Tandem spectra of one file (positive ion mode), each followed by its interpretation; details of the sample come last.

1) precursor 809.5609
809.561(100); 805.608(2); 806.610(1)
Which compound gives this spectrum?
Tentative composition C40H82NaO14+. This ion alone may not settle the call. Retention time: 7.0 min.

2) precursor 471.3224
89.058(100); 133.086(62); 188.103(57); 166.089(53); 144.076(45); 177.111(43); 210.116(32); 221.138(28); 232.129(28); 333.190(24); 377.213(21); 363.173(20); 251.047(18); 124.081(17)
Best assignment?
Fragments with one fitting formula: 144.076 C5H10N3O2+, 133.086 C6H13O3+. Retention time: 6.9 min.

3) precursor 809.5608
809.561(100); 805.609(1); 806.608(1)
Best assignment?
Tentative composition C40H82NaO14+. This ion alone may not settle the call. Retention time: 7.0 min.

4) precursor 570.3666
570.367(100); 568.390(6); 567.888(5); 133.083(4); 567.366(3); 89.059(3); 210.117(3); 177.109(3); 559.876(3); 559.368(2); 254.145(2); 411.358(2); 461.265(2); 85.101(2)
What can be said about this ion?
Fragments with one fitting formula: 89.059 C4H9O2+, 85.101 C6H13+. Retention time: 6.9 min.

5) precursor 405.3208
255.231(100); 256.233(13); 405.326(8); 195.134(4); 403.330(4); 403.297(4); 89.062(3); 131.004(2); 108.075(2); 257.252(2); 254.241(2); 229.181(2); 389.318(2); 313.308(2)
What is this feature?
Ion C22H45O6+, likely [M+H]+ of C22H44O6; structure open. Confidence 0.83. Retention time: 6.8 min.
Candidates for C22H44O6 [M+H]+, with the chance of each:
2-[2-[2-(2-hydroxyethoxy)ethoxy]ethoxy]ethyl tetradecanoate, CCCCCCCCCCCCCC(=O)OCCOCCOCCOCCO 0.43
CCCCC1CCC(CCCOCCOCCOCCOCCOCCO)C1 0.08
not listed 0.49
Fragment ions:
255.231 C16H31O2+

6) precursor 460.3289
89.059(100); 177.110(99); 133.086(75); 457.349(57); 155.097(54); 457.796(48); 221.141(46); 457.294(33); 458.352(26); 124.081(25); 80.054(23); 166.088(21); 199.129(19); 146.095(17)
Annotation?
Fragments with one fitting formula: 133.086 C6H13O3+. Retention time: 6.9 min.

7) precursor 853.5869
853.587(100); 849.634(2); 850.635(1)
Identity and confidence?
Tentative composition C42H86NaO15+. This ion alone may not settle the call. Retention time: 7.0 min.

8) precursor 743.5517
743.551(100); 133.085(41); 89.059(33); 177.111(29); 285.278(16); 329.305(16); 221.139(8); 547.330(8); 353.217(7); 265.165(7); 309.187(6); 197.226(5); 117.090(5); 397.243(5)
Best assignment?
Ion C38H79O13+, likely [M+H]+ of C38H78O13; structure open. Likely class: Organooxygen compounds. Confidence 0.81. Retention time: 7.0 min.
Candidates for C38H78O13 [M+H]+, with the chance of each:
CCCCCCCCCCCCCCOCCOCCOCCOCCOCCOCCOCCOCCOCCOCCOCCOCCO 0.46
not listed 0.54
Fragment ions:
743.551 C38H79O13+ (precursor)
547.330 C24H51O13+
397.243 C18H37O9+
353.217 C16H33O8+
329.305 C20H41O3+
285.278 C18H37O2+
265.165 C12H25O6+
197.226 C14H29+
177.111 C8H17O4+
133.085 C6H13O3+
117.090 C6H13O2+
89.059 C4H9O2+

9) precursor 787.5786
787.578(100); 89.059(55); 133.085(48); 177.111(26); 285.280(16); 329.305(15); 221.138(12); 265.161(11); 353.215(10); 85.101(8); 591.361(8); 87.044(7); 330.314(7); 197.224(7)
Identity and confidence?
Ion C40H83O14+, likely [M+H]+ of C40H82O14; structure open. Likely class: Organooxygen compounds. Confidence 0.81. Retention time: 7.0 min.
Candidates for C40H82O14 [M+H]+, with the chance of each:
CCCCCCCCCCCCCCOCCOCCOCCOCCOCCOCCOCCOCCOCCOCCOCCOCCOCCO 0.35
not listed 0.65
Fragment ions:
787.578 C40H83O14+ (precursor)
353.215 C16H33O8+
329.305 C20H41O3+
221.138 C10H21O5+
133.085 C6H13O3+
89.059 C4H9O2+
87.044 C4H7O2+
85.101 C6H13+

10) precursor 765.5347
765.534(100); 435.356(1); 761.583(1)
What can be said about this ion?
Tentative composition C38H78NaO13+. This ion alone may not settle the call. Retention time: 7.0 min.

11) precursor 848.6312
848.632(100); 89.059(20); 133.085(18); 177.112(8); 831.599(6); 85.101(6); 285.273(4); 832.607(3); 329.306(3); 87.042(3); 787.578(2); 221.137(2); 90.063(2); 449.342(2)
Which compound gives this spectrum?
[M+NH4]+ of C42H86O15; a weak lead is CCCCCCCCCCCCCCOCCOCCOCCOCCOCCOCCOCCOCCOCCOCCOCCOCCOCCOCCO or something close to it. Confidence 0.50. Retention time: 7.0 min.
Candidates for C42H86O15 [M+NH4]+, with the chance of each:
CCCCCCCCCCCCCCOCCOCCOCCOCCOCCOCCOCCOCCOCCOCCOCCOCCOCCOCCO 0.38
not listed 0.62
Fragment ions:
848.632 C42H90NO15+ (precursor)
831.599 C42H87O15+ (loss of NH3)
787.578 C40H83O14+ (loss of C2H7NO)
449.342 C31H45O2+
329.306 C20H41O3+
221.137 C10H21O5+
177.112 C8H17O4+
89.059 C4H9O2+
85.101 C6H13+

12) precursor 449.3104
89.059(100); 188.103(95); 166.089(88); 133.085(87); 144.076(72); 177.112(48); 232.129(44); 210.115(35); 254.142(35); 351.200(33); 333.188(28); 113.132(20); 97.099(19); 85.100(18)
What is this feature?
Fragments with one fitting formula: 144.076 C5H10N3O2+, 113.132 C8H17+, 89.059 C4H9O2+, 85.100 C6H13+. Retention time: 7.0 min.

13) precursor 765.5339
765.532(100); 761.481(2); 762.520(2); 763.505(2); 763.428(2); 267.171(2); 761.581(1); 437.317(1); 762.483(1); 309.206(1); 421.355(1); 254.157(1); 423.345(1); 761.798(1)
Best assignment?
Tentative composition C38H78NaO13+. This ion alone may not settle the call. Retention time: 6.9 min.

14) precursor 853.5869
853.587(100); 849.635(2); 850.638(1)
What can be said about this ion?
Tentative composition C42H86NaO15+. This ion alone may not settle the call. Retention time: 7.0 min.

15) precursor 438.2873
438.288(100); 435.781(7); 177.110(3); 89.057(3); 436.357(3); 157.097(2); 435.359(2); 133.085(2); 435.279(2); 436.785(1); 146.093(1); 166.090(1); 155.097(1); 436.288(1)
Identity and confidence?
Fragments with one fitting formula: 157.097 C7H13N2O2+. Retention time: 7.0 min.

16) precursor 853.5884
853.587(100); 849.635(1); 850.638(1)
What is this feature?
Tentative composition C42H86NaO15+. This ion alone may not settle the call. Retention time: 7.0 min.

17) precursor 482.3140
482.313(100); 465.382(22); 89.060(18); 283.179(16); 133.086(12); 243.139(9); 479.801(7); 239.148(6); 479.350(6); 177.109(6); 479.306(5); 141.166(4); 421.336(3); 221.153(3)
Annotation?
Fragments with one fitting formula: 133.086 C6H13O3+, 89.060 C4H9O2+. Retention time: 6.8 min.

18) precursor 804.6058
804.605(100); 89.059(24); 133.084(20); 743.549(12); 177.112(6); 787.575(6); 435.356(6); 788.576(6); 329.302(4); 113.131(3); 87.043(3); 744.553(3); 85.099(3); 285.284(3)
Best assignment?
Tentative composition C40H86NO14+. This scan alone may not settle the call. Confidence 0.76. Retention time: 7.0 min.
Fragment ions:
804.605 C40H86NO14+ (precursor)
787.575 C40H83O14+ (loss of NH3)
743.549 C38H79O13+ (loss of C2H7NO)
177.112 C8H17O4+
89.059 C4H9O2+
87.043 C4H7O2+

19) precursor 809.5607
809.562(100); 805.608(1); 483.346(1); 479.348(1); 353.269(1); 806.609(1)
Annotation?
Tentative composition C40H82NaO14+. This ion alone may not settle the call. Retention time: 7.0 min.

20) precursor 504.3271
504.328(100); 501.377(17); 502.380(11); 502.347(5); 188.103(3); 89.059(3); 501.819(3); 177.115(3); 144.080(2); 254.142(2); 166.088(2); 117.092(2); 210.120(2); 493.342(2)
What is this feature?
Fragments with one fitting formula: 144.080 C10H10N+, 117.092 C6H13O2+, 89.059 C4H9O2+. Retention time: 6.9 min.

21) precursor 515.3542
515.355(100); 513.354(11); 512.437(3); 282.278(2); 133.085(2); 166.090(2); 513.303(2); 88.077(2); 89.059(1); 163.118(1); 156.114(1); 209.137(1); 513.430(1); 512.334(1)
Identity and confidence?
Tentative composition C26H52NaO8+. This scan alone may not settle the call. Retention time: 6.8 min.

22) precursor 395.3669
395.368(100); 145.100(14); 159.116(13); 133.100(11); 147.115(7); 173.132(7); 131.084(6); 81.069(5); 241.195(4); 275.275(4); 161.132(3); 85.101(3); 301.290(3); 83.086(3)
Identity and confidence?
Tentative composition C29H47+. This scan alone may not settle the call. Confidence 0.86. Retention time: 6.9 min.
Candidates, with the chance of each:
Ikshusterol, CCC(CCC(C)C1CCC2C3C(O)C=C4CC(O)CCC4(C)C3CCC12C)C(C)C as [M+H-2H2O]+ 0.15
Stigmast-4-ene-3,6-diol, CCC(CCC(C)C1CCC2C3CC(O)C4=CC(O)CCC4(C)C3CCC12C)C(C)C as [M+H-2H2O]+ 0.04
CCC(CCC(C)C1CCC2C3C=CC4=CC=CCC4(C)C3CCC12C)C(C)C as [M+H]+ 0.03
not listed 0.78
Fragment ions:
395.368 C29H47+ (precursor)
301.290 C22H37+ (loss of C7H10)
241.195 C18H25+
173.132 C13H17+
161.132 C12H17+
159.116 C12H15+
145.100 C11H13+
133.100 C10H13+
85.101 C6H13+
81.069 C6H9+

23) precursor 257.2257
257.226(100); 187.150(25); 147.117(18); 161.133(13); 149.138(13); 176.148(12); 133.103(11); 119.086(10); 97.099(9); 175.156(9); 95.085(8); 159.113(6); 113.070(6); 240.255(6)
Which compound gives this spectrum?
Composition C19H29+; not identified further. This scan alone may not settle the call. Retention time: 6.8 min.

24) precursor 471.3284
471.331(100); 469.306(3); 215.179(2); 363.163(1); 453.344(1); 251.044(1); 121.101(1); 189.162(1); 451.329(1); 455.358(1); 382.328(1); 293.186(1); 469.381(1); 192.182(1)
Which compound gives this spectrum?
Composition C24H48NaO7+; not identified further. This ion alone may not settle the call. Retention time: 6.8 min.

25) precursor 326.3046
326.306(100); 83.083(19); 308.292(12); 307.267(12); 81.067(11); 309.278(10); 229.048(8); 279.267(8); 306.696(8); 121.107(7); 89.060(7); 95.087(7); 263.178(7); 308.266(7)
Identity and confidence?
Tentative composition C20H40NO2+. Retention time: 6.8 min.

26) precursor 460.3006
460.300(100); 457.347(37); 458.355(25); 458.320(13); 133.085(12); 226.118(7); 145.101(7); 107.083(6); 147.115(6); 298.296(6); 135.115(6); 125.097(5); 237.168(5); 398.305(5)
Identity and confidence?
Fragments with one fitting formula: 145.101 C11H13+. Retention time: 6.8 min.

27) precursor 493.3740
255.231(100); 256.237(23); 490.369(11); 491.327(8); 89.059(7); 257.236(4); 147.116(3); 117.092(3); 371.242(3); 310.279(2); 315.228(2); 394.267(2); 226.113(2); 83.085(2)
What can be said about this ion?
Tentative composition C26H53O8+. This scan alone may not settle the call. Confidence 0.78. Retention time: 6.8 min.
Candidates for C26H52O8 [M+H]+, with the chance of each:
CCCCCCCCCCCCCC(=O)OCCOCCOCCOCCOCCOCCO 0.15
not listed 0.85
Fragment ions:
255.231 C16H31O2+
89.059 C4H9O2+

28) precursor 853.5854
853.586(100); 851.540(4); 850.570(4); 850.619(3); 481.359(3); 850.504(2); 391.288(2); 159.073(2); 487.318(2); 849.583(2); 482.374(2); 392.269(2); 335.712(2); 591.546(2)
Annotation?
Tentative composition C42H86NaO15+. This ion alone may not settle the call. Retention time: 6.9 min.

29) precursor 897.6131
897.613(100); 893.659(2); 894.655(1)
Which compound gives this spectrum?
Tentative composition C44H90NaO16+. This ion alone may not settle the call. Retention time: 7.0 min.
